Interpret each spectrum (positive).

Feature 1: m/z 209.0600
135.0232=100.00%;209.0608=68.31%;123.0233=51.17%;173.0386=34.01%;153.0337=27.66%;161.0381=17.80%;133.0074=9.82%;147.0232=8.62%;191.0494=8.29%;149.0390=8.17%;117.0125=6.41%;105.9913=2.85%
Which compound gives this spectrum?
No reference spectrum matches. Tentative formulas, best first: C14H9O2+, score 0.88. Losses from the precursor: 2 H2O to 173.0386. Eluted at 187 s.

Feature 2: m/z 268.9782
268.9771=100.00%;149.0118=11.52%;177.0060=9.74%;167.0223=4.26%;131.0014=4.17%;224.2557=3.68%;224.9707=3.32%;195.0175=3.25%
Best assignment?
Likely inorganic or metal-containing ion. This scan alone may not settle the call. (p = 0.78). Eluted at 188 s.

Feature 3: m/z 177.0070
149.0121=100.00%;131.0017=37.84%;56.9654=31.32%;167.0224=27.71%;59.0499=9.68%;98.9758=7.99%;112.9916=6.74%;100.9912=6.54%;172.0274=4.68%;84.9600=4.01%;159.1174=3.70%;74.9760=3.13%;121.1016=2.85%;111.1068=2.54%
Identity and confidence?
Likely calcium adduct ion: CaC4H9O5+. (p = 0.97). Eluted at 188 s.

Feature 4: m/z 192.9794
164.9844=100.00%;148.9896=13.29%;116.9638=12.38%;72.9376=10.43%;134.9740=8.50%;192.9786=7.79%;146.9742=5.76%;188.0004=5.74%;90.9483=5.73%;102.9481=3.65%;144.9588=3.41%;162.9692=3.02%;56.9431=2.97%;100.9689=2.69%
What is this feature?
Likely inorganic or metal-containing ion. (p = 0.80). Eluted at 189 s.

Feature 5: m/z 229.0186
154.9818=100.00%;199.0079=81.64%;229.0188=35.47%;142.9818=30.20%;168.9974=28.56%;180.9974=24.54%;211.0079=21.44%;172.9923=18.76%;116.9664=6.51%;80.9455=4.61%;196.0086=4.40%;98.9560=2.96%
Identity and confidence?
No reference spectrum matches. No confident formula. Losses from the precursor: H2O to 211.0079, CH2O to 199.0079, C2H4O2 to 168.9974. Eluted at 190 s.

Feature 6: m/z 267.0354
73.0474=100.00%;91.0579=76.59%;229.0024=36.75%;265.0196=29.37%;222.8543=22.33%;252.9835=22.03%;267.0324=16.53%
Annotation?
Likely metal adduct ion. This scan alone may not settle the call. (p = 0.95). Eluted at 190 s.

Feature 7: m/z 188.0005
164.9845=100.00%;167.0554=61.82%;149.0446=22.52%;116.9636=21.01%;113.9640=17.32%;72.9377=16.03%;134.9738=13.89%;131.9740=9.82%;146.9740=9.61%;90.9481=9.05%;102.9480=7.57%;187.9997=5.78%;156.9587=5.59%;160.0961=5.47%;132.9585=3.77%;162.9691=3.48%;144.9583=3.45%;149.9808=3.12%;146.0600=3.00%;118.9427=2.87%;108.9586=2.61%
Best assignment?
Likely inorganic or metal-containing ion. (p = 0.80). Eluted at 190 s.

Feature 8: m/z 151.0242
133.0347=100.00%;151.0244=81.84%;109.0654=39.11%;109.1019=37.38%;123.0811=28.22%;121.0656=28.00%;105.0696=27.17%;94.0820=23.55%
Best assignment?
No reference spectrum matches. No confident formula. Eluted at 190 s.

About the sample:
Organism: Synechococcus elongatus
MS platform: Q Exactive HF
Preparation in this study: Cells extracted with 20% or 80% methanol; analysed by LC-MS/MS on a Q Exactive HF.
Genotype: wild type
Strain: PCC 7942
Extract: 80% methanol
Dataset: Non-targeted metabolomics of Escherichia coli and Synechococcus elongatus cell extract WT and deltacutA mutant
